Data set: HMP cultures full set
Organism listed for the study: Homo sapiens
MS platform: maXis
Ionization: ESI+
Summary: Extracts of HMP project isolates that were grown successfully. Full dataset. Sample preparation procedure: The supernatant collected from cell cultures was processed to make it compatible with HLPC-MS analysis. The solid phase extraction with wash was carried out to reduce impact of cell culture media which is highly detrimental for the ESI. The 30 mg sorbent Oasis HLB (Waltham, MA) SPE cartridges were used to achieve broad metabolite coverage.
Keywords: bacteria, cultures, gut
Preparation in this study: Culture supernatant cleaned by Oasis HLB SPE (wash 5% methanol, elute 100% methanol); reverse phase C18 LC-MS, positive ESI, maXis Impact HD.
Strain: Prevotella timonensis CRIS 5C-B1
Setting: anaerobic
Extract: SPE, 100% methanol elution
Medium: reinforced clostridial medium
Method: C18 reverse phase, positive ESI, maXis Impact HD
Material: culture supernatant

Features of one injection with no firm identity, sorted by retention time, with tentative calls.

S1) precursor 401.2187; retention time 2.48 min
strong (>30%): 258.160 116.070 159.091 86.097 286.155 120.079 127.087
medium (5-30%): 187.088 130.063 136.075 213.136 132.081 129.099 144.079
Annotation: Ion formula probably C21H29N4O4+.
Assigned peaks: 86.097 = C5H12N+; 116.070 = C5H10NO2+; 127.087 = C6H11N2O+; 132.081 = C9H10N+; 136.075 = C8H10NO+; 159.091 = C10H11N2+; 258.160 = C15H20N3O+; 286.155 = C16H20N3O2+
Candidates for C21H28N4O4 [M+H]+, with the chance of each: CC(C)C(NC(=O)C(N)Cc1c[nH]c2ccccc12)C(=O)N1CCCC1C(=O)O (31%); CC(C)C(N)C(=O)NC(Cc1c[nH]c2ccccc12)C(=O)N1CCCC1C(=O)O (5%); CCCC(N)C(=O)NC(Cc1c[nH]c2ccccc12)C(=O)N1CCCC1C(=O)O (in silico) (4%); not listed (60%)

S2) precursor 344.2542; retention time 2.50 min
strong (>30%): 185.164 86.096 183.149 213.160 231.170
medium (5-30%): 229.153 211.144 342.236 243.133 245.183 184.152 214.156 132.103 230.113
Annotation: Tentatively Leu-Val-Ile, CCC(C)C(NC(=O)C(NC(=O)C(N)CC(C)C)C(C)C)C(=O)O or a related isomer (C17H33N3O4, [M+H]+).
Assigned peaks: 86.096 = C5H12N+; 132.103 = C6H14NO2+; 183.149 = C10H19N2O+; 185.164 = C10H21N2O+; 211.144 = C11H19N2O2+; 213.160 = C11H21N2O2+; 229.153 = C11H21N2O3+; 230.113 = C9H16N3O4+; 231.170 = C11H23N2O3+; 243.133 = C11H19N2O4+

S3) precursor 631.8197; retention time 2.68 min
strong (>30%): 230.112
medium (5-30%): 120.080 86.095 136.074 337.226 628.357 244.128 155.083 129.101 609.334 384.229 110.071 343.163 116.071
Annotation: By mass alone: 116.071 C5H10NO2+, 86.095 C5H12N+. Commonly read as 86.095 (leucine or isoleucine immonium), though other structures fit. No formula scored well. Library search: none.

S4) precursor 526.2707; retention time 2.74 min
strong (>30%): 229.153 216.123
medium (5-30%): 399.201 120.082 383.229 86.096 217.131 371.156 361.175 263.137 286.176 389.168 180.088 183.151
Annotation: By mass alone: 86.096 C5H12N+. Commonly read as 86.096 (leucine or isoleucine immonium), though other structures fit. No formula scored well. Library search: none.
